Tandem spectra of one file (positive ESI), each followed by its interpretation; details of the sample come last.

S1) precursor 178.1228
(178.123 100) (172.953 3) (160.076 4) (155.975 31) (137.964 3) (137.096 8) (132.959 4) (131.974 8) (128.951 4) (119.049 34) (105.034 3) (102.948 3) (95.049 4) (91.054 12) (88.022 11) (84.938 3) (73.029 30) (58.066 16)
Mass differences fit C3H9N to 119.049. [M]+ of C11H16NO; best candidate, uncertain: trimethyl(phenacyl)azanium, C[N+](C)(C)CC(=O)c1ccccc1. Retention 1.6 min.

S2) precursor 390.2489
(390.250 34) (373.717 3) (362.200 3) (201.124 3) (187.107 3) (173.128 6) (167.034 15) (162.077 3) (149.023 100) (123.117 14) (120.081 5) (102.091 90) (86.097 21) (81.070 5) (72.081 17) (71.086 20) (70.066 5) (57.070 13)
C19H36NO7+; most likely C19H35NO7 as [M+H]+. No structure assigned. Retention 1.6 min.
Ranked candidates for C19H35NO7 [M+H]+: CC1(C)CC(OC(=O)CCC(=O)OCCOCCO)CC(C)(C)N1CCO (in silico), p=0.16 | other, p=0.84

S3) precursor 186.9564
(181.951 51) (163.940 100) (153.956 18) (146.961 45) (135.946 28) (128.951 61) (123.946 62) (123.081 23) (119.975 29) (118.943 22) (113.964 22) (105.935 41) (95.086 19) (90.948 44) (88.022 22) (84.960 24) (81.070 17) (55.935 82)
Likely inorganic or metal-containing ion. Retention 1.6 min.

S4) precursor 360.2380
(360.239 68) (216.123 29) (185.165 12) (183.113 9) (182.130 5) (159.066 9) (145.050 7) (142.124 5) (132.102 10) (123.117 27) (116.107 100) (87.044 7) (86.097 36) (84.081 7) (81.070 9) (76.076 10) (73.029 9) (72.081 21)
Best ion formula, uncertain: C18H34NO6+. Retention 1.6 min.

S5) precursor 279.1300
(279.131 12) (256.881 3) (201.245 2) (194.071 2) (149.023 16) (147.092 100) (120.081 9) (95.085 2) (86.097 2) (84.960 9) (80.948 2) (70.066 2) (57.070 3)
Fragments with one fitting formula: 120.081 C8H10N+. Candidate ion formulas, none certain: C9H19N4O6+ 0.65. The first would be C9H18N4O6 as [M+H]+. Retention 1.6 min.

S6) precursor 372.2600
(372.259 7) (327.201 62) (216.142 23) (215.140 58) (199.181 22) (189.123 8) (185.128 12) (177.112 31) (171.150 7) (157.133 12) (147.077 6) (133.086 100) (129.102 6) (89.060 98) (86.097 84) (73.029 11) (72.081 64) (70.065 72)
Mass differences fit C2H7N to 327.201. Best ion formula, uncertain: C16H38NO8+. This scan alone may not settle the call. Retention 1.6 min.

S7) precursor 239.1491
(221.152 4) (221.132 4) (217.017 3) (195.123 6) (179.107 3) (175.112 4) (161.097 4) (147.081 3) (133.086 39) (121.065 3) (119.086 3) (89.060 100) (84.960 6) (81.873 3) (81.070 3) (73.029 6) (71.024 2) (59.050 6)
Likely pentaethylene glycol, OCCOCCOCCOCCOCCO or a close isomer (C10H22O6, [M+H]+). Retention 1.6 min.
Ranked candidates for C10H22O6 [M+H]+: pentaethylene glycol, OCCOCCOCCOCCOCCO, p=0.41 | other, p=0.59

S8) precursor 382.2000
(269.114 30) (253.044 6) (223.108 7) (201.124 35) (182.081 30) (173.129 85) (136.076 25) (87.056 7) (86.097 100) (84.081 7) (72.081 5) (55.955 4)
[M+H]+ of C18H27N3O6; a weak lead is Ile-Ser-Tyr, CCC(C)C(N)C(=O)NC(CO)C(=O)NC(Cc1ccc(O)cc1)C(=O)O or something close to it. Class: Polypeptides. Retention 1.6 min.
Ranked candidates for C18H27N3O6 [M+H]+: Ile-Ser-Tyr, CCC(C)C(N)C(=O)NC(CO)C(=O)NC(Cc1ccc(O)cc1)C(=O)O, p=0.53 | other, p=0.47

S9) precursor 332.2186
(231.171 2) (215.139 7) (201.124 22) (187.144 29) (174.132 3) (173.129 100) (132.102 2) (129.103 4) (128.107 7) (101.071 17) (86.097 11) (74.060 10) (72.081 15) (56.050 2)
C15H30N3O5+; most likely C15H29N3O5 as [M+H]+. No structure assigned. Retention 1.7 min.
Ranked candidates for C15H29N3O5 [M+H]+: Thr-Val-Leu, CC(C)CC(NC(=O)C(NC(=O)C(N)C(C)O)C(C)C)C(=O)O, p=0.20 | Thr-Val-Ile, CCC(C)C(NC(=O)C(NC(=O)C(N)C(C)O)C(C)C)C(=O)O, p=0.14 | other, p=0.66

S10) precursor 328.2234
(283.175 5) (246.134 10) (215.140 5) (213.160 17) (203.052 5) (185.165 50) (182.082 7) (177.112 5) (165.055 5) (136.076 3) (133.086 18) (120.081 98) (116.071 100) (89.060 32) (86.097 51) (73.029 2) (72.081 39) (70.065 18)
[M+H]+ of C16H29N3O4; a weak lead is Leu-Val-Pro, CC(C)CC(N)C(=O)NC(C(=O)N1CCCC1C(=O)O)C(C)C or something close to it. Retention 1.7 min.
Ranked candidates for C16H29N3O4 [M+H]+: Val-Ile-Pro, CCC(C)C(NC(=O)C(N)C(C)C)C(=O)N1CCCC1C(=O)O, p=0.15 | Val-Leu-Pro, CC(C)CC(NC(=O)C(N)C(C)C)C(=O)N1CCCC1C(=O)O, p=0.14 | Leu-Val-Pro, CC(C)CC(N)C(=O)NC(C(=O)N1CCCC1C(=O)O)C(C)C, p=0.08 | Ile-Val-Pro, CCC(C)C(N)C(=O)NC(C(=O)N1CCCC1C(=O)O)C(C)C, p=0.05 | other, p=0.58

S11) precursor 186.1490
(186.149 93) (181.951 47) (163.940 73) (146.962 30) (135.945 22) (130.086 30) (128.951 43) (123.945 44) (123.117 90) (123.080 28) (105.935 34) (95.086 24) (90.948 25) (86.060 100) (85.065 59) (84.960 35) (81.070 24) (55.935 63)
Mass differences fit C4H8 to 130.086, C3H9NO2 to 95.086. Composition C10H20NO2+; not identified further. Retention 1.7 min.

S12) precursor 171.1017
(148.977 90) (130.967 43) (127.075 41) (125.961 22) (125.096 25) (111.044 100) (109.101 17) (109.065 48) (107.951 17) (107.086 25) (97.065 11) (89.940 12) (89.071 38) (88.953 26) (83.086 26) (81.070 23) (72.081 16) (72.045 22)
Mass differences fit CH2O2 to 125.096, CH2O2 + H2O to 107.086. C9H15O3+; most likely C9H14O3 as [M+H]+. No structure assigned. Retention 1.7 min.

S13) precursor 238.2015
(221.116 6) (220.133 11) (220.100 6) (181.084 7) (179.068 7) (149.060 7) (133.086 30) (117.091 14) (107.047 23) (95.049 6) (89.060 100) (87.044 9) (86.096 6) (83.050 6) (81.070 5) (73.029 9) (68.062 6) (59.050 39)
Best ion formula, uncertain: C11H28NO4+. Retention 1.7 min.
Ranked candidates for C11H24O4 [M+NH4]+: 2-[2-(2-pentoxyethoxy)ethoxy]ethanol, CCCCCOCCOCCOCCO, p=0.06 | 1-[2-[2-(2-methoxyethoxy)ethoxy]ethoxy]butane, CCCCOCCOCCOCCOC, p=0.04 | other, p=0.90

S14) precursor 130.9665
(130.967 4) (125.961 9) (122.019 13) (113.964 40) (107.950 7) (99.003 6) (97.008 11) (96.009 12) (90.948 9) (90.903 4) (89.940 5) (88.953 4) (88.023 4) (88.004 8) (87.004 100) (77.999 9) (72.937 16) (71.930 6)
Reads as iron adduct ion (FeC2H5NO2+). Retention 1.7 min.

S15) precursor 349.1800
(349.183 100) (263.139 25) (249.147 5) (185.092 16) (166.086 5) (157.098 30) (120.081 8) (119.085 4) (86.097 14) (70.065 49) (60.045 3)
Best ion formula, uncertain: C14H26N3O7+. The selected precursor is its M+1 isotope peak. Retention 1.7 min.

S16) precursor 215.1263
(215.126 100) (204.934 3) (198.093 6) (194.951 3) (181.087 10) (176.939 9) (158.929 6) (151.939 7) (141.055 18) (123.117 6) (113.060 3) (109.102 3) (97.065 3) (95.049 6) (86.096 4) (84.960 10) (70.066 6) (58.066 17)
Fragments with one fitting formula: 123.117 C9H15+, 109.102 C8H13+, 97.065 C6H9O+, 95.049 C6H7O+, 86.096 C5H12N+, 70.066 C4H8N+, 58.066 C3H8N+. Possible markers: 86.096 (leucine or isoleucine immonium), 70.066 (proline immonium). Retention 1.7 min.

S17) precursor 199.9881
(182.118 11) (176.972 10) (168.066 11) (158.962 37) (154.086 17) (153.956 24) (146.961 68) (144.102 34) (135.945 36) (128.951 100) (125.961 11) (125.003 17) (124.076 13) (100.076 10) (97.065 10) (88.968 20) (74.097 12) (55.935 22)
Likely inorganic or metal-containing ion. Retention 1.7 min.

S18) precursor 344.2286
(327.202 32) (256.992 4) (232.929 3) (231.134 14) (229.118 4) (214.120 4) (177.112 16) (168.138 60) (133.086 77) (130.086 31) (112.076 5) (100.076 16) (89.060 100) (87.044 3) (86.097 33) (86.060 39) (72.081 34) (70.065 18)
Mass differences fit NH3 to 327.202. Best ion formula, uncertain: C15H30N5O4+. Retention 1.7 min.

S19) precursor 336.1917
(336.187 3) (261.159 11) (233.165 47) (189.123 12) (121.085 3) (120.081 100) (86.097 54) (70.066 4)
Mass differences fit C2H5NO2 to 261.159. [M+H]+ of C17H25N3O4; a weak lead is Leu-Phe-Gly, CC(C)CC(N)C(=O)NC(Cc1ccccc1)C(=O)NCC(=O)O or something close to it. Class: Polypeptides. Retention 1.7 min.
Ranked candidates for C17H25N3O4 [M+H]+: Leu-Phe-Gly, CC(C)CC(N)C(=O)NC(Cc1ccccc1)C(=O)NCC(=O)O, p=0.38 | Ile-Phe-Gly, CCC(C)C(N)C(=O)NC(Cc1ccccc1)C(=O)NCC(=O)O, p=0.07 | other, p=0.55

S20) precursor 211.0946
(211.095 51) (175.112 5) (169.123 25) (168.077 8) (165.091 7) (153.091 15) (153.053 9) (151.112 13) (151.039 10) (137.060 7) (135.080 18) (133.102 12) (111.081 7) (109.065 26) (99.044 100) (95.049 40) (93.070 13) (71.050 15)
Best ion formula, uncertain: C9H16NaO4+. Retention 1.7 min.

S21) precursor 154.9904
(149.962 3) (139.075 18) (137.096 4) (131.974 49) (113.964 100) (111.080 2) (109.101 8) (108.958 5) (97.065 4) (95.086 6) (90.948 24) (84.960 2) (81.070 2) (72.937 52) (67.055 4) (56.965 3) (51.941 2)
Likely inorganic or metal-containing ion. Retention 1.7 min.

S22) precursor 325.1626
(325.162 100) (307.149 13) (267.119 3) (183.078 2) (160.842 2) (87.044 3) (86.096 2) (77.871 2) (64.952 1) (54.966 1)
Fragments with one fitting formula: 87.044 C4H7O2+, 86.096 C5H12N+. Possible markers: 86.096 (leucine or isoleucine immonium). Retention 1.8 min.

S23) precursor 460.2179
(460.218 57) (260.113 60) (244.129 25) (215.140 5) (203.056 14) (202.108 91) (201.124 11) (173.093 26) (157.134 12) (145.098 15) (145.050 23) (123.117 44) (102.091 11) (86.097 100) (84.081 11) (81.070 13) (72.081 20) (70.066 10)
Fragments with one fitting formula: 157.134 C8H17N2O+, 123.117 C9H15+, 86.097 C5H12N+, 84.081 C5H10N+, 81.070 C6H9+, 72.081 C4H10N+, 70.066 C4H8N+. Possible markers: 86.097 (leucine or isoleucine immonium). Retention 1.8 min.

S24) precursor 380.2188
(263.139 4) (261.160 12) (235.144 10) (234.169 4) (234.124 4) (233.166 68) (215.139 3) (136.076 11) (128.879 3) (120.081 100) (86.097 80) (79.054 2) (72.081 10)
[M+H]+ of C19H29N3O5; a weak lead is Leu-Phe-Thr, CC(C)CC(N)C(=O)NC(Cc1ccccc1)C(=O)NC(C(=O)O)C(C)O or something close to it. Retention 1.8 min.
Ranked candidates for C19H29N3O5 [M+H]+: Ile-Phe-Thr, CCC(C)C(N)C(=O)NC(Cc1ccccc1)C(=O)NC(C(=O)O)C(C)O, p=0.22 | Leu-Phe-Thr, CC(C)CC(N)C(=O)NC(Cc1ccccc1)C(=O)NC(C(=O)O)C(C)O, p=0.19 | other, p=0.59

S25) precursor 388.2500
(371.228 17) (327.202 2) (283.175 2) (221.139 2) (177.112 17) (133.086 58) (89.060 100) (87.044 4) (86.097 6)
Fragments with one fitting formula: 89.060 C4H9O2+, 86.097 C5H12N+. Possible markers: 89.060 (polyethylene glycol unit). Retention 1.8 min.

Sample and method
Source given for the study: environmental samples
Mass spectrometer: Q Exactive
Study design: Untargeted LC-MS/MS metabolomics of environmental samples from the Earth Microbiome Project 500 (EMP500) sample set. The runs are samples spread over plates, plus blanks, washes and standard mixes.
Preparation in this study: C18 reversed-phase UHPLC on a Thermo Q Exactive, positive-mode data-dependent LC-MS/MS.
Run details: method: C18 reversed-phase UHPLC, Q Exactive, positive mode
Data set: EMP 500 Metabolomics
Keywords: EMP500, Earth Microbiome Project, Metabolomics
